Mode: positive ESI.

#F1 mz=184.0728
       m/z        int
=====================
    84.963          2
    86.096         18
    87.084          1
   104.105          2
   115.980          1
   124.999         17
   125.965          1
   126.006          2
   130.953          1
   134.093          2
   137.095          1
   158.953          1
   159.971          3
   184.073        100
Ion formula C5H15NO4P+; adduct and structure open. A better scan would help confirm this. Estimated probability 0.98. tR 7.7 min.
Peak assignments: 86.096 C5H12N+ (H3PO4 lost); 124.999 C2H6O4P+ (C3H9N lost); 184.073 C5H15NO4P+ (precursor)

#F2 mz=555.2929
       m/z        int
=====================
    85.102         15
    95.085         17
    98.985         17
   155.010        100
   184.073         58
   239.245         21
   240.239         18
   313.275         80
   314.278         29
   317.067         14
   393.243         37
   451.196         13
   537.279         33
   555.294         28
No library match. Formula: undetermined. By mass alone: 95.085 C7H11+. tR 7.7 min.

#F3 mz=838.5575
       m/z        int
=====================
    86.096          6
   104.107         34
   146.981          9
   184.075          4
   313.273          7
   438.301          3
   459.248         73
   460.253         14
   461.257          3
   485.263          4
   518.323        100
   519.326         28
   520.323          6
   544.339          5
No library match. Formula: undetermined. By mass alone: 104.107 C5H14NO+, 86.096 C5H12N+. tR 8.0 min.

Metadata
Organism or sample type: Homo sapiens
Instrument: maXis 4G
Preparation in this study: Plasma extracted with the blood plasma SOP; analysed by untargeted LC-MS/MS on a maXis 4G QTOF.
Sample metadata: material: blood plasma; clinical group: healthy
Project: Nobel twin study blood plasma
